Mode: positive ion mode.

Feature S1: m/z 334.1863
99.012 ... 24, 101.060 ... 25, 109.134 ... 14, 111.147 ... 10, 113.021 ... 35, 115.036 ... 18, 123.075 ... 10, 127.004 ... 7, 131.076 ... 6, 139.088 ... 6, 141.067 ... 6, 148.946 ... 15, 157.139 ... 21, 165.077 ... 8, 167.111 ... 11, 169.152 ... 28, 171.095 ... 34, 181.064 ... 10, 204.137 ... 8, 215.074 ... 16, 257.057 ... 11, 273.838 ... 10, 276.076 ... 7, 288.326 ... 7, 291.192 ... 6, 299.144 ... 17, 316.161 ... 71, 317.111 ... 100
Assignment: Tentative composition C15H28NO7+. A better scan would help confirm this. Retention time: 13.1 min.

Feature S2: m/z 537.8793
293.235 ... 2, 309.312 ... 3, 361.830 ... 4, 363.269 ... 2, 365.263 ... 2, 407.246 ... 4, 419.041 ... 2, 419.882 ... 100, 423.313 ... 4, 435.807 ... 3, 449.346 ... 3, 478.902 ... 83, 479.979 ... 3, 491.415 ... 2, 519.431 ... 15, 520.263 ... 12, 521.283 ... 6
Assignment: Reads as inorganic or metal-containing ion. A better scan would help confirm this. Retention time: 13.0 min.

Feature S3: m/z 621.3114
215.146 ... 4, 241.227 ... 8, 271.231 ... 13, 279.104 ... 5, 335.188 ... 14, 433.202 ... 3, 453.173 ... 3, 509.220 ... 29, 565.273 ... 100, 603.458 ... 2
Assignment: Composition C33H51O7P2+; not identified further. A better scan would help confirm this. Some main peaks are unassigned, so the spectrum may be mixed. Retention time: 12.6 min.

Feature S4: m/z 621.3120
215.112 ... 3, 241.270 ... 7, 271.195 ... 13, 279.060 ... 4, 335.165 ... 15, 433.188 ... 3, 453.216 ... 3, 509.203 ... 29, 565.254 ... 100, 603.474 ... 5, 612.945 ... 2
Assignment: Composition C33H51O7P2+; not identified further. A better scan would help confirm this. Retention time: 12.8 min.

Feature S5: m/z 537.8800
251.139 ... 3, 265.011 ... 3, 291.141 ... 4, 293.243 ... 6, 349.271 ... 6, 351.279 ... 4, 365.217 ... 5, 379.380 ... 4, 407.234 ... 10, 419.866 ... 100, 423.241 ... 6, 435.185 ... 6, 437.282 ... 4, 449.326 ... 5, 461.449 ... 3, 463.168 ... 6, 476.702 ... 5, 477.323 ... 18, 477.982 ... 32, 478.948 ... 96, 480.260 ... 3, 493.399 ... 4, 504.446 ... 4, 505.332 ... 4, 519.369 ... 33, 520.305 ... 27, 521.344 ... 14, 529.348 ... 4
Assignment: Reads as inorganic or metal-containing ion. A better scan would help confirm this. Retention time: 12.6 min.

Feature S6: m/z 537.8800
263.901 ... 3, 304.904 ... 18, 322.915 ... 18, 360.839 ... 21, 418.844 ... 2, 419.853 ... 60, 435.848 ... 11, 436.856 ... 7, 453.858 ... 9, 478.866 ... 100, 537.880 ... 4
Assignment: Reads as inorganic or metal-containing ion. Retention time: 12.8 min.

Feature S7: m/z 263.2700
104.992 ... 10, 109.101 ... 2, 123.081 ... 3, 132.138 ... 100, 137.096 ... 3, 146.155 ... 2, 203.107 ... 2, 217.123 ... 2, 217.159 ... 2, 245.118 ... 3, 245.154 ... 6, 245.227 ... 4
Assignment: Tentative composition C14H35N2O2+. Retention time: 12.6 min.
Assigned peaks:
- 132.138 C7H18NO+

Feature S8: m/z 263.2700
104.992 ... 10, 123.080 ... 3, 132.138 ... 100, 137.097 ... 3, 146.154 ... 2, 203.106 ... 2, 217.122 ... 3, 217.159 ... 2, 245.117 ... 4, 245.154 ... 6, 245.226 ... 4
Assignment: Tentative composition C14H35N2O2+. Retention time: 13.0 min.
Assigned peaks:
- 132.138 C7H18NO+

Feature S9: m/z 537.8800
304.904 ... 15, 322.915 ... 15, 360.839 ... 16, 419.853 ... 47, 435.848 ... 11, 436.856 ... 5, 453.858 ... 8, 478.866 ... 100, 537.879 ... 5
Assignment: Reads as inorganic or metal-containing ion. Retention time: 12.6 min.

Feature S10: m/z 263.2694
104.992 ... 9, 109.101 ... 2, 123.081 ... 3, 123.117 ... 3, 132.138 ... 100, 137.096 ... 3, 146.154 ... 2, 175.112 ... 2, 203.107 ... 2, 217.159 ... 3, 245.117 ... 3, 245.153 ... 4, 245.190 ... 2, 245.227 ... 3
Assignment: Tentative composition C14H35N2O2+. Retention time: 12.8 min.
Assigned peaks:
- 132.138 C7H18NO+

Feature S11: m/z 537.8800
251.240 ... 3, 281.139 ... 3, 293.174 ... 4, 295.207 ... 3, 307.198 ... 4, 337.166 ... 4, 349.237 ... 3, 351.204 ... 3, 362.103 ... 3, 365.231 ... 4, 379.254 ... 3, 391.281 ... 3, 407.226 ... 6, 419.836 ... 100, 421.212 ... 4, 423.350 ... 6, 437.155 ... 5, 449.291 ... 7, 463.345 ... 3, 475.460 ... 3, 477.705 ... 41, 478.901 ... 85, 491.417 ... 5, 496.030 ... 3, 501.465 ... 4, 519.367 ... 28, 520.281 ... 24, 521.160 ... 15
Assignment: Reads as inorganic or metal-containing ion. A better scan would help confirm this. Retention time: 12.8 min.

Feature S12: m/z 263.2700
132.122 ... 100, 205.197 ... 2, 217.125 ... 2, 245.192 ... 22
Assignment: Tentative composition C14H35N2O2+. A better scan would help confirm this. Some main peaks are unassigned, so the spectrum may be mixed. Retention time: 12.6 min.

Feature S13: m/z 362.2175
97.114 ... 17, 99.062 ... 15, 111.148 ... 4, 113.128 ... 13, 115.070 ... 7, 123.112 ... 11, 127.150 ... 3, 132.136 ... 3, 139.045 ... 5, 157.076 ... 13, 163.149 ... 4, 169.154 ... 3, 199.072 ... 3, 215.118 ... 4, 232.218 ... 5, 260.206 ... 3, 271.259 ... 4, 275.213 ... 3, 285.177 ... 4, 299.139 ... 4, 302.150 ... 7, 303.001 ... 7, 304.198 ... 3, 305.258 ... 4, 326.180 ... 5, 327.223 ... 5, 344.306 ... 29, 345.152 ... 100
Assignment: Composition C17H32NO7+; not identified further. A better scan would help confirm this. Retention time: 13.0 min.

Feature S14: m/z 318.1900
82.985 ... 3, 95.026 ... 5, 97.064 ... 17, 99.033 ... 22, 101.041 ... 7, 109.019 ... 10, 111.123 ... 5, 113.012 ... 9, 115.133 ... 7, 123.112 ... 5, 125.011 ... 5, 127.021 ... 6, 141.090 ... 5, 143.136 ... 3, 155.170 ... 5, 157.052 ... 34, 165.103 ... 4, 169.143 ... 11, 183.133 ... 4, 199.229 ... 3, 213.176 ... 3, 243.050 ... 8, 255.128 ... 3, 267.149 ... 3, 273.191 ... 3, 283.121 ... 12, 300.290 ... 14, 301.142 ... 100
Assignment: Composition C15H28NO6+; not identified further. A better scan would help confirm this. Some main peaks are unassigned, so the spectrum may be mixed. Retention time: 12.9 min.

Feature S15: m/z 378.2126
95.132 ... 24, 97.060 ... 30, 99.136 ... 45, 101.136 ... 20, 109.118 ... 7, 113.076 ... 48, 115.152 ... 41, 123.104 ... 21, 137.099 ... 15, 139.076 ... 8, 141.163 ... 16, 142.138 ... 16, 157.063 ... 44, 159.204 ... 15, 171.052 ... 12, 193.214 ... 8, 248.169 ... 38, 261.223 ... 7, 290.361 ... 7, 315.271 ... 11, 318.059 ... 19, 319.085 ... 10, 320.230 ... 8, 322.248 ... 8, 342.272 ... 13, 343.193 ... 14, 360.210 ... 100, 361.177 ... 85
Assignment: Composition C17H32NO8+; not identified further. A better scan would help confirm this. Retention time: 13.0 min.

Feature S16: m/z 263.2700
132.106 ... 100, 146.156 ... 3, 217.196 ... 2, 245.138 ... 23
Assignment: Tentative composition C14H35N2O2+. A better scan would help confirm this. Some main peaks are unassigned, so the spectrum may be mixed. Retention time: 13.0 min.

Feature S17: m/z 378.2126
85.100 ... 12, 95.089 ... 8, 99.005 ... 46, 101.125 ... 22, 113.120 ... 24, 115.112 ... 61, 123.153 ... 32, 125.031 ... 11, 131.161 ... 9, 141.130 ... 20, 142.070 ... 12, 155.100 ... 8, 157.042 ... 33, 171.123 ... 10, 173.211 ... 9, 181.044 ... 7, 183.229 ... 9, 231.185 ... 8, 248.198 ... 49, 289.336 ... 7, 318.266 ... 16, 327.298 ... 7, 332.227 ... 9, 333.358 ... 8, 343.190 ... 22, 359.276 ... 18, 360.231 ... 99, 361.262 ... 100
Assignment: Tentative composition C17H32NO8+. A better scan would help confirm this. Retention time: 12.7 min.

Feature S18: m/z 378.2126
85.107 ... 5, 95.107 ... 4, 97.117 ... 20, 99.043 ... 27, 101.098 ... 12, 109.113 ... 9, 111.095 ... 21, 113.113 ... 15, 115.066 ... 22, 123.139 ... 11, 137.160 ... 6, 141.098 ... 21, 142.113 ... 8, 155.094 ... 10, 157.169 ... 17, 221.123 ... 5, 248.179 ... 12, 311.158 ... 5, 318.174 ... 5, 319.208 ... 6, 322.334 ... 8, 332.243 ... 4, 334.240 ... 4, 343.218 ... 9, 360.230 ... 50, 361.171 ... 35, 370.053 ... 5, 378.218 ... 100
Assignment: Fragments with one fitting formula: 157.169 C9H21N2+. Retention time: 12.8 min.

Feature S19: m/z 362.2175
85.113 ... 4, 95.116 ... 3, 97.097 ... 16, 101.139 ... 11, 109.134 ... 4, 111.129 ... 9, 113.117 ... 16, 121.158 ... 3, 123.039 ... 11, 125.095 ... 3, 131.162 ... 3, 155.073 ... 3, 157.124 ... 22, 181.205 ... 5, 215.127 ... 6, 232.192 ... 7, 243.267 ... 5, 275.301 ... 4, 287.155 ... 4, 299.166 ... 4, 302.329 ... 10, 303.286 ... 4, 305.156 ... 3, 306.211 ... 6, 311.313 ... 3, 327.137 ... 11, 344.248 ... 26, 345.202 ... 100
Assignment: Composition C17H32NO7+; not identified further. A better scan would help confirm this. Retention time: 12.7 min.

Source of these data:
Organism or sample type: Homo sapiens
Acquired on: LTQ Velos ETD
Method: LC-MS/MS lipidomics, positive mode
Clinical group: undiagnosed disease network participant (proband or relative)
Material: blood plasma
Data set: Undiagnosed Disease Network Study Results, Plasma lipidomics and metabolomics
